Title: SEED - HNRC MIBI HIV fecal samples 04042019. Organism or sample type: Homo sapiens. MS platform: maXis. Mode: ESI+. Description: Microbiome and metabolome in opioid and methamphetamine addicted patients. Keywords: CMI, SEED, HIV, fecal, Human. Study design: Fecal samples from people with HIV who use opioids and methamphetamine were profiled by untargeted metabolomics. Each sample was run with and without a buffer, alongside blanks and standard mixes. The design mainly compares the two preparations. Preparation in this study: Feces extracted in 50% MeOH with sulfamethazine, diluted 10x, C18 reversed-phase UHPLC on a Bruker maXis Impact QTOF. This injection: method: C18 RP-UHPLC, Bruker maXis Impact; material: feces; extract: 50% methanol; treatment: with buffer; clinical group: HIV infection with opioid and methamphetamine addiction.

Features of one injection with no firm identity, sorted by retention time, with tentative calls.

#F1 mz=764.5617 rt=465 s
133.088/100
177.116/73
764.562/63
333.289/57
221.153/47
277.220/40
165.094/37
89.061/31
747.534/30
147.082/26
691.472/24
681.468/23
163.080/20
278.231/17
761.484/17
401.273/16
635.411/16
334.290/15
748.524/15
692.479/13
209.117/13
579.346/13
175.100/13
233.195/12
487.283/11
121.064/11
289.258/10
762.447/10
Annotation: Neutral losses: NH3 to 747.534. By mass alone: 89.061 C4H9O2+. Commonly read as 89.061 (polyethylene glycol unit), though other structures fit.

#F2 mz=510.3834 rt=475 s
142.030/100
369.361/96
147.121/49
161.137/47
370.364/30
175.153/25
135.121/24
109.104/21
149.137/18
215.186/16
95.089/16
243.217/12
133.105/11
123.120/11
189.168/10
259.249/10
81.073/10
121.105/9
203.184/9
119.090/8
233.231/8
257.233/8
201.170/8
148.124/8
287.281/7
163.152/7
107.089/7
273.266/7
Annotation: Formula candidates: C26H56NO6S+ (67% of fragment height).

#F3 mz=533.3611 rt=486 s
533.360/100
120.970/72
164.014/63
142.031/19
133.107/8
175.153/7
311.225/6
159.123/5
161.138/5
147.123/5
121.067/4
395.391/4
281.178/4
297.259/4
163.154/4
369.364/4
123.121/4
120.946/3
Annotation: By mass alone: 147.123 C5H15N4O+. Formula candidates: C27H53N2O6S+ (74% of fragment height).

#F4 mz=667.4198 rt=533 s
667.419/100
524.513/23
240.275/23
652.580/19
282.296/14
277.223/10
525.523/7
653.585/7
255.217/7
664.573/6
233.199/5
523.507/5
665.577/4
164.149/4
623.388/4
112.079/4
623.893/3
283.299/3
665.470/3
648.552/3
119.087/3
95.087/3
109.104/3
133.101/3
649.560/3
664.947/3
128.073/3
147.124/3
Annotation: Ion formula probably C38H60NaO8+.

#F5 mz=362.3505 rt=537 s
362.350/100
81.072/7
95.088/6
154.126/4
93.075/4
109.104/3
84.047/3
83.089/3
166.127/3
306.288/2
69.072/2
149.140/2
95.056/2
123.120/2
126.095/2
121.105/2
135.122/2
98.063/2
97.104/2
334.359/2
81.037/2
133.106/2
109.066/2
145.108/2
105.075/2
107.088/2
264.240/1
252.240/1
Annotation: Neutral losses: C4H8 to 306.288. By mass alone: 149.140 C5H17N4O+, 145.108 C5H13N4O+, 81.072 C6H9+.

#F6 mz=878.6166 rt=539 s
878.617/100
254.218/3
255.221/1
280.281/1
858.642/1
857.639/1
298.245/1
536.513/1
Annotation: Ion formula probably C46H88NO14+. A better scan would help confirm this.

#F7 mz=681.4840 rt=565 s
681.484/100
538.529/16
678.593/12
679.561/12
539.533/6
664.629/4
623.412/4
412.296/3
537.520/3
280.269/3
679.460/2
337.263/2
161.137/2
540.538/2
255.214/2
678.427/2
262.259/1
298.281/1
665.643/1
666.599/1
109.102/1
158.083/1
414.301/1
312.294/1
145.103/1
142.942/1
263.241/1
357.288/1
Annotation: By mass alone: 145.103 C11H13+, 109.102 C8H13+.

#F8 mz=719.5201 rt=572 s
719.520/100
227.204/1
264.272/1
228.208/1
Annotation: Ion formula probably C44H72NaO6+. Another ion of the same compound would help confirm this.

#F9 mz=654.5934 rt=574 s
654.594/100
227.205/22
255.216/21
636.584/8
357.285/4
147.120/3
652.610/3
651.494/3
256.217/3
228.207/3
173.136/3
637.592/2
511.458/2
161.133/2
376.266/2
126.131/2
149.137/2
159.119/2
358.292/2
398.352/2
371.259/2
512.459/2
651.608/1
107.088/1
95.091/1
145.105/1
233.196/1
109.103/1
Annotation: Neutral losses: H2O to 636.584. By mass alone: 161.133 C12H17+, 109.103 C8H13+.

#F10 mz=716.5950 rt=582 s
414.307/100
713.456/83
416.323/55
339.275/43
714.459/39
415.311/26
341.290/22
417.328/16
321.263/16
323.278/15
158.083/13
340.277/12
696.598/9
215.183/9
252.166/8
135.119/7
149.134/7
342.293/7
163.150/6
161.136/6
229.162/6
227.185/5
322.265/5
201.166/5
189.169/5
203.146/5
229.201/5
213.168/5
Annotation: By mass alone: 163.150 C12H19+, 149.134 C11H17+, 135.119 C10H15+.

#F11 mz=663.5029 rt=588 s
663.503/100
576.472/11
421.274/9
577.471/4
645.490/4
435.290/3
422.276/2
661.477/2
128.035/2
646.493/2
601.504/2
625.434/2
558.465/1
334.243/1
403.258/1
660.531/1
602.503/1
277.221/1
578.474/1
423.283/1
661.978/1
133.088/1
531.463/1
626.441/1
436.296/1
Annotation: Neutral losses: H2O to 645.490. By mass alone: 128.035 C5H6NO3+.

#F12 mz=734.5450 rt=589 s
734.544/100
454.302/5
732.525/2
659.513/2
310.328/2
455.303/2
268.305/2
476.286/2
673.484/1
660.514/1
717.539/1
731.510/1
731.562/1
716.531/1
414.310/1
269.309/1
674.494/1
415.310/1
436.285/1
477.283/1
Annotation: Neutral losses: H2O to 716.531, C2H5NO2 to 659.513.

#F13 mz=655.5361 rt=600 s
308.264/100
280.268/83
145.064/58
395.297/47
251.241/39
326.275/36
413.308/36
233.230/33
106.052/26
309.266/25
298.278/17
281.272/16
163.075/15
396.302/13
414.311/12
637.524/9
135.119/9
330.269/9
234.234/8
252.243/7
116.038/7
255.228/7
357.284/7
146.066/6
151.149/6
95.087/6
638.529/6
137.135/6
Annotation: Ion formula probably C42H71O5+. A better scan would help confirm this. Some main peaks are unassigned, so the spectrum may be mixed.

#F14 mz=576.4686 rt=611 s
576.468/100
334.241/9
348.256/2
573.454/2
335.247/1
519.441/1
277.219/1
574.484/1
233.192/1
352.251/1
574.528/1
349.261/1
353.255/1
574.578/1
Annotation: Ion formula probably C35H62NO5+. A better scan would help confirm this.
Fragment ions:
- 576.468 C35H62NO5+ (precursor)
- 519.441 C33H59O4+ (C2H3NO lost)
- 352.251 C20H34NO4+
- 348.256 C21H34NO3+
- 334.241 C20H32NO3+
- 277.219 C18H29O2+
- 233.192 C16H25O+

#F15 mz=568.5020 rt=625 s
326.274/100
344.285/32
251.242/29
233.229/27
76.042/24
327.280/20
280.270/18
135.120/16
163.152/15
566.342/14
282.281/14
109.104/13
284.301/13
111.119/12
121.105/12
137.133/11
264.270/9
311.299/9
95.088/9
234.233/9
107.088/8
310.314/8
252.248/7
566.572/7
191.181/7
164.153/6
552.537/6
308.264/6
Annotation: By mass alone: 137.133 C10H17+, 111.119 C8H15+.

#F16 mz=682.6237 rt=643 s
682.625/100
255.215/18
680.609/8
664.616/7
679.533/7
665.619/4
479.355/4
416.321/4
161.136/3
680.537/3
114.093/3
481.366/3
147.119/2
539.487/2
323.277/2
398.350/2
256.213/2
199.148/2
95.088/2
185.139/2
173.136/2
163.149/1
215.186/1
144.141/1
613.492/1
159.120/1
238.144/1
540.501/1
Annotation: Neutral losses: H2O to 664.616. By mass alone: 163.149 C12H19+.

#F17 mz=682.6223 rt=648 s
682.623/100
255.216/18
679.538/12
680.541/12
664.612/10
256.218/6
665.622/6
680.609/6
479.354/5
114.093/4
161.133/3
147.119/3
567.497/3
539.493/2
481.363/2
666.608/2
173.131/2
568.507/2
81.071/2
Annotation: Neutral losses: H2O to 664.612. By mass alone: 161.133 C12H17+, 81.071 C6H9+.

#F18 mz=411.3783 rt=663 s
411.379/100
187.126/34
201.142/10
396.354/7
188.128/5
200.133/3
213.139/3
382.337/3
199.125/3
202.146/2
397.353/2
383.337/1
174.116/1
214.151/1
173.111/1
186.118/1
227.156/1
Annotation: Ion formula probably C28H47N2+. A better scan would help confirm this.

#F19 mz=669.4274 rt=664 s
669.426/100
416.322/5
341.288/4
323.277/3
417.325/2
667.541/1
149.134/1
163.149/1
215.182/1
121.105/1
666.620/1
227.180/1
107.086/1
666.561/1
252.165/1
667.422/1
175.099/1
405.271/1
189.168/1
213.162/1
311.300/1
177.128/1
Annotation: By mass alone: 163.149 C12H19+, 149.134 C11H17+, 107.086 C8H11+.
